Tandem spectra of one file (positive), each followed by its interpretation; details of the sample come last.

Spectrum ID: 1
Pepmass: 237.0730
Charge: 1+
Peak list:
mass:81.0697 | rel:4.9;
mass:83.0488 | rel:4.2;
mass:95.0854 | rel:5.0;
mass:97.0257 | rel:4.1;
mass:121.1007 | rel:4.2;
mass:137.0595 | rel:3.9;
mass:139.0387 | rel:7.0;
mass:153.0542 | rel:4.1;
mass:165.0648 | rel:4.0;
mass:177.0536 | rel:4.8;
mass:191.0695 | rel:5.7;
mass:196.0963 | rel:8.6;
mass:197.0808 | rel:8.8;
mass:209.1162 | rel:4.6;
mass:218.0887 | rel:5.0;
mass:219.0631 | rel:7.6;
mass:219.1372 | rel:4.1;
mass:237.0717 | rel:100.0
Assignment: Tentative composition C10H14NaO5+. A better scan would help confirm this. Estimated probability 0.81. RT = 1.4 min.
Peak assignments: 81.0697: C6H9+; 83.0488: C5H7O+; 95.0854: C7H11+; 97.0257: C3H6NaO2+; 137.0595: C8H9O2+; 139.0387: C7H7O3+; 153.0542: C8H9O3+; 177.0536: C10H9O3+; 197.0808: C10H13O4+; 219.0631: C10H12NaO4+; 237.0717: C10H14NaO5+ precursor

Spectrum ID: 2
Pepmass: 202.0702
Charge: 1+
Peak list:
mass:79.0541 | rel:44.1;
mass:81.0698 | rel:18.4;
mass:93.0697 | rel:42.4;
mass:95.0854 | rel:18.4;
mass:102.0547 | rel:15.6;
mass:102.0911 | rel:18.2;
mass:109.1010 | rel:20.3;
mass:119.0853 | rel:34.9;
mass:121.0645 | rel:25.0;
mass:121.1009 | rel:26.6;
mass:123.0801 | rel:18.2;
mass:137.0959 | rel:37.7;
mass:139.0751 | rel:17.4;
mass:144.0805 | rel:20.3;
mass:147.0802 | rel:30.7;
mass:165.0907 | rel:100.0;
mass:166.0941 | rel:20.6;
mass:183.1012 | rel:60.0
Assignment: Tentative composition C8H12NO5+. A better scan would help confirm this. RT = 1.4 min

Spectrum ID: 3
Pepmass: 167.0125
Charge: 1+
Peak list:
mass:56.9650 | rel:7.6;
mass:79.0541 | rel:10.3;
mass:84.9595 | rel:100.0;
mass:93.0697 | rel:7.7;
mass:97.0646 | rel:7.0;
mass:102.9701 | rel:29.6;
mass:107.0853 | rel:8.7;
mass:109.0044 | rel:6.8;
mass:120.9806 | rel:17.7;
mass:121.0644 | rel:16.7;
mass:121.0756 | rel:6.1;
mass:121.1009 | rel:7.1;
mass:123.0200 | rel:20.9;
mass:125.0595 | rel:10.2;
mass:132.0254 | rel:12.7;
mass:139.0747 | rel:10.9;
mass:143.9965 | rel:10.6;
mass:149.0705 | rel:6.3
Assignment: Probably not a sample metabolite as such: calcium adduct ion, CaC5H7N2O2+. A better scan would help confirm this. Estimated probability 0.87. RT = 1.4 min

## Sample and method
Species: Alternaria
Acquired on: Q Exactive
Material: fungal culture extract
Extract: ethyl acetate
Time: 3 weeks
Method: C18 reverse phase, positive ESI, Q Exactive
Title: Chemical and Genetic Fungal Diversity
